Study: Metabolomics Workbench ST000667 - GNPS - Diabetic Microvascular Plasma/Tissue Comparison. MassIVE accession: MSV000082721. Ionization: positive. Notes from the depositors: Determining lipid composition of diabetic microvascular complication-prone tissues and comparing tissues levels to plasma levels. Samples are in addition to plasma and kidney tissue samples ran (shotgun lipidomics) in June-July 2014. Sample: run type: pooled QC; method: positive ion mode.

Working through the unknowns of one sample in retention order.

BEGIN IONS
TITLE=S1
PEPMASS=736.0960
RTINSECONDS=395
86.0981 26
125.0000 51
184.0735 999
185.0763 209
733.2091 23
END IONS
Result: Formula candidates: C22H32N3O21P2+ (score 0.29, explains 84%).

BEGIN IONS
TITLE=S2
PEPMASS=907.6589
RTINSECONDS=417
264.2682 62 C18H34N+
604.5388 18
612.6017 118
630.5428 18
630.6120 287
630.6567 14
648.6073 18
648.6334 62
767.5165 15
792.6660 999
792.7281 15
809.6702 66
810.6703 305 C44H92NO11+
810.7247 20
827.6825 31
848.6116 10
849.6163 103
872.6047 26
890.6122 112
890.6415 345 C48H92NO11S+
890.6830 35
END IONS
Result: Likely formula C48H91NO11S ([M+NH4]+, ion C48H95N2O11S+). Class: Sphingolipids. This scan alone may not settle the call.

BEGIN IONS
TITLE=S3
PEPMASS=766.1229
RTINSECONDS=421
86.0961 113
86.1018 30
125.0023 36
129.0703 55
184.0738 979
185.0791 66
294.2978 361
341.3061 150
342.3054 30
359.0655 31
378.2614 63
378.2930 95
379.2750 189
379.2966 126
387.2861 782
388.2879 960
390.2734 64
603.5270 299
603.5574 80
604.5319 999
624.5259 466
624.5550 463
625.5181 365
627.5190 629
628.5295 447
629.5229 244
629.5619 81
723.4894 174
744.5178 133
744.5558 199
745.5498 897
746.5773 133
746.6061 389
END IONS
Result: Low-mass fragments fit 129.0703 C10H9+, 86.0961 C5H12N+.

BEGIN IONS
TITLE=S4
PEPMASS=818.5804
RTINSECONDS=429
184.0717 42 C5H15NO4P+
369.3320 11
633.5776 999
759.6362 21
760.6313 177
818.5839 531 C44H85NO10P+ (precursor)
END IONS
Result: Ion formula probably C44H85NO10P+. Class: Glycerophospholipids.

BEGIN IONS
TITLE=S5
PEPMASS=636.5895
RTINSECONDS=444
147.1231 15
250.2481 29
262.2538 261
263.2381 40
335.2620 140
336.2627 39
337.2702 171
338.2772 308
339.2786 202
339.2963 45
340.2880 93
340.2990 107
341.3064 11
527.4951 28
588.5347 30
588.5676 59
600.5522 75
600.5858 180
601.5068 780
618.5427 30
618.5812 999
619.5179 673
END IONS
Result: A weak lead: Cer 40:2;O3, C40H77NO4, [M+H]+.

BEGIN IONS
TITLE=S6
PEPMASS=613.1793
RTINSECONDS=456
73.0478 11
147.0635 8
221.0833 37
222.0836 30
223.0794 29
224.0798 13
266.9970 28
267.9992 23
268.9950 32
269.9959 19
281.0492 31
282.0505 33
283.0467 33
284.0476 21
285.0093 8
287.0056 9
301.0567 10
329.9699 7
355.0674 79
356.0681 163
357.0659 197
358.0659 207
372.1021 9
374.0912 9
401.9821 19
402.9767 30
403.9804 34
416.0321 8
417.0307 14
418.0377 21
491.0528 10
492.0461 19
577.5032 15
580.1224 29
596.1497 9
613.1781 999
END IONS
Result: Formula candidates: C19H38N2O18P+ (score 0.14, explains 93%).

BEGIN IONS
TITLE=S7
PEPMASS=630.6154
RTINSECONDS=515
252.2691 33 C17H34N+
262.2500 146
264.2685 310 C18H34N+
280.2724 7
282.2793 43 C18H36NO+
355.0833 12
371.0981 17
373.1107 17
570.3220 10
595.1327 21
595.5597 21
600.5988 21
612.5975 32
612.6231 50
630.6132 999 C42H80NO2+ (precursor)
END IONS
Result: Ion formula probably C42H80NO2+. The call may need more than this one scan.

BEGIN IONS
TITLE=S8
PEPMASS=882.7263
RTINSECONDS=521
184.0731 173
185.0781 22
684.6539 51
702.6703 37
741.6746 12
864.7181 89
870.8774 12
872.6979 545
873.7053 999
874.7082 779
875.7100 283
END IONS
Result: Ion formula probably C52H101NO7P+. Much of the strong signal is not assigned to this ion.

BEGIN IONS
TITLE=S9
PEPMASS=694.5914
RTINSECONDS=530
95.0866 6
137.1324 5
159.0985 6
161.1313 6
239.2338 12
245.2243 10
263.2355 34 C18H31O+
313.2683 8
319.2623 5
393.2970 34 C24H41O4+
395.3099 61
396.0579 7
397.3290 371 C24H45O4+
407.3124 59 C25H43O4+
409.3312 20
419.9873 13
421.3291 418 C26H45O4+
423.3414 32
575.4970 504
579.5342 65 C37H71O4+
589.5134 77
603.5292 31 C39H71O4+
659.5719 8
677.5730 15
692.3632 8
694.5919 999 C42H80NO6+ (precursor)
END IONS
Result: Ion formula C42H80NO6+; adduct and structure open. Class: Glycerolipids.

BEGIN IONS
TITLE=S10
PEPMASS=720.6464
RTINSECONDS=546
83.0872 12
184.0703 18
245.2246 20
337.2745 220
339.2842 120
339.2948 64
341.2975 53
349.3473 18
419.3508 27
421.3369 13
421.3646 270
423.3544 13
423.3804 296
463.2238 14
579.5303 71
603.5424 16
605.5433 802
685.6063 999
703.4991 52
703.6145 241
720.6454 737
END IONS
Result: Ion formula C45H86NO5+; adduct and structure open. This scan alone may not settle the call.

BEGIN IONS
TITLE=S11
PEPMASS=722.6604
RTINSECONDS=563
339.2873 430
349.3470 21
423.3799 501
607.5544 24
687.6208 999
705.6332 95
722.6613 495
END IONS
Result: Ion formula C45H88NO5+; adduct and structure open.

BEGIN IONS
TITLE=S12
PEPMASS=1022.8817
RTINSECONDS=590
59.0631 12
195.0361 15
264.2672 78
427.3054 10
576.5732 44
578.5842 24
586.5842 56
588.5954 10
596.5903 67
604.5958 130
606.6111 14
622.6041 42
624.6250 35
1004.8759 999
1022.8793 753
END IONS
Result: Ion formula probably C62H118NO9+. What was isolated is the M+2 isotope of that ion.

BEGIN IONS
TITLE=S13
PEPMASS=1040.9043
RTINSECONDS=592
221.0853 94
263.2310 56
267.2721 67
281.0546 58
313.2751 41 C19H37O3+
339.2909 91 C21H39O3+
355.0691 116
356.0680 91
391.2921 102
401.2875 65 C22H41O6+
409.2894 44 C31H37+
411.3237 70 C28H43O2+
427.2980 428 C31H39O+
429.0817 136
429.3188 408 C24H45O6+
503.0974 58
577.5129 57
579.5441 42
599.5032 257
605.5697 74
612.5857 133
619.5203 75
619.5441 75
621.4827 105
622.6124 516 C40H80NO3+
623.4785 43
640.6230 999 C40H82NO4+
873.6752 166
873.7345 51 C51H101O10+
980.6794 108
1005.8782 602
1022.8610 110
1022.8956 245 C62H120NO9+
1023.8859 399 C62H119O10+
1023.9249 108
1037.5237 56
END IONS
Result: Ion formula probably C62H122NO10+. This ion alone may not settle the call.

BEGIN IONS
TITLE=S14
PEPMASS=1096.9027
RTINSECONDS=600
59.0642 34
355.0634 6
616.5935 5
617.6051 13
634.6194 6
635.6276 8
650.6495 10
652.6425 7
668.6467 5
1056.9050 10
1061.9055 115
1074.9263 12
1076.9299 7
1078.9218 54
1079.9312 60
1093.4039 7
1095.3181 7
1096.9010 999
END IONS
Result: Ion formula C66H123NNaO9+; adduct and structure open. This ion alone may not settle the call.

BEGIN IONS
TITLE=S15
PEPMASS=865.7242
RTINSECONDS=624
59.0635 117
60.0659 18
523.4592 9
523.4850 9
549.4906 42 C35H65O4+
550.4752 12
551.4988 15
563.4781 12 C37H64NaO2+
576.5447 22
577.4957 25 C38H66NaO2+
601.5305 13 C41H70NaO+
862.9930 11
865.7245 999 C54H98NaO6+ (precursor)
END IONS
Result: Ion formula probably C54H98NaO6+. Class: Glycerolipids. This ion alone may not settle the call.

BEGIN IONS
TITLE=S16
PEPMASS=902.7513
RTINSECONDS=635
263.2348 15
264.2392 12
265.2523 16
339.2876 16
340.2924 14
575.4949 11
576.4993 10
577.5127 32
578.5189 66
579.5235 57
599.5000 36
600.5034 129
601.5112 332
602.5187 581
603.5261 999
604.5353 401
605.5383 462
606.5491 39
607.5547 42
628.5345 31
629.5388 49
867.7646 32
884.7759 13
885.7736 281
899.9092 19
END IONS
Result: Ion formula probably C54H105KNO6+. This ion alone may not settle the call.
